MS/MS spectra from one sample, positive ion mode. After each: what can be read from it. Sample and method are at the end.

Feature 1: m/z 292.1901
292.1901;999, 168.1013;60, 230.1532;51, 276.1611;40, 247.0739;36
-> C17H26NO3+; most likely C17H25NO3 as [M+H]+. No structure assigned. Observed at 3.2 min.
Peaks: 168.1013 = C9H14NO2+; 230.1532 = C15H20NO+ (loss of C2H6O2); 292.1901 = precursor

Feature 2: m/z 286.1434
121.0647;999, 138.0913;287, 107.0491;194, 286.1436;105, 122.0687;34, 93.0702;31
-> [M+H]+ of C17H19NO3, probably 3-(4-hydroxyphenyl)-N-[2-(4-hydroxyphenyl)ethyl]propanamide, O=C(CCc1ccc(O)cc1)NCCc1ccc(O)cc1. Class: Phenols. Observed at 3.3 min.
Peaks: 107.0491 = C7H7O+ hydroxybenzyl; 121.0647 = C8H9O+ (*CCc1ccc(O)cc1); 138.0913 = C8H12NO+ (*NCCc1ccc(O)cc1); 286.1436 = precursor
Possible structures for C17H19NO3 [M+H]+ (probability): 3-(4-hydroxyphenyl)-N-[2-(4-hydroxyphenyl)ethyl]propanamide, O=C(CCc1ccc(O)cc1)NCCc1ccc(O)cc1, p=72%; none of these, p=28%

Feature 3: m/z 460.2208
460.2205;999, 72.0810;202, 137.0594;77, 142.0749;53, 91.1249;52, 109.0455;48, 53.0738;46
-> Best ion formula, uncertain: C25H31N3NaO4+. A better scan would help confirm this. Observed at 3.0 min.
Peaks: 72.0810 = C4H10N+; 137.0594 = C8H9O2+; 460.2205 = precursor
Possible structures for C25H31N3O4 [M+Na]+ (probability): Dicoumaroyl Spermidine, O=C(C=Cc1ccc(O)cc1)NCCCCNCCCNC(=O)C=Cc1ccc(O)cc1, p=10%; O=C1CC(c2ccc(O)cc2)NCCCN(C(=O)C=Cc2ccc(O)cc2)CCCCN1, p=9%; Lunarine, O=C1CCC23C=CC(=O)NCCCCNCCCNC(=O)C=Cc4ccc(c2c4)OC3C1, p=6%; none of these, p=75%

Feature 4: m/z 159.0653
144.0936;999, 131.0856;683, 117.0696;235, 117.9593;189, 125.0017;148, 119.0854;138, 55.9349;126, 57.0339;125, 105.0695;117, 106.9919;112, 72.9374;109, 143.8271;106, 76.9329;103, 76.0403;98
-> Best ion formula, uncertain: C7H11O4+. A better scan would help confirm this. Observed at 3.0 min.

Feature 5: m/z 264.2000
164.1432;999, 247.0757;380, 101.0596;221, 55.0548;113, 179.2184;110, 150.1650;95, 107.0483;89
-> Small ions: 55.0548 C4H7+. Observed at 3.2 min.

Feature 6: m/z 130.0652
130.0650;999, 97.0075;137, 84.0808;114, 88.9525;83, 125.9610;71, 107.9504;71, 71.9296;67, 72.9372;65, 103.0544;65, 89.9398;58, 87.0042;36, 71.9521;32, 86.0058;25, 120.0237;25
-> Best ion formula, uncertain: C9H8N+. This ion alone may not settle the call. Observed at 3.2 min.

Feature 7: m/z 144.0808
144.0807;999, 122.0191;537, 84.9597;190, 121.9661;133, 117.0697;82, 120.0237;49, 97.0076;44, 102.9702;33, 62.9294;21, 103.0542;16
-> The ion is C10H10N+. May be an in-source fragment. Observed at 3.2 min.

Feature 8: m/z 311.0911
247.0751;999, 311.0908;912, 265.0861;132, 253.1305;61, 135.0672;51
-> C18H15O5+; most likely C18H14O5 as [M+H]+. No structure assigned. Observed at 3.2 min.
Peaks: 247.0751 = C17H11O2+ (loss of CH2O2 + H2O); 265.0861 = C17H13O3+ (loss of CH2O2); 311.0908 = precursor
Possible structures for C18H14O5 [M+H]+ (probability): Cc1ccc2occ(-c3ccc(O)c(C=O)c3)c(=O)c2c1CO, p=6%; 7,8,10-trihydroxy-7,8,9,10-tetrahydrotetracene-5,12-dione, O=C1c2ccccc2C(=O)c2cc3c(cc21)C(O)CC(O)C3O, p=4%; none of these, p=90%

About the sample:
Organism or sample type: Rattus
MS platform: Q Exactive
Preparation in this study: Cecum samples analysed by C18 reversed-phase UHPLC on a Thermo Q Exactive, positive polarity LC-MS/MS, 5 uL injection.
Material: cecum
Method: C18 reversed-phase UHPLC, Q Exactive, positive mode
Project: SEED - Rat Cecum
Keywords: SEED, CMI, rat, cecum
MassIVE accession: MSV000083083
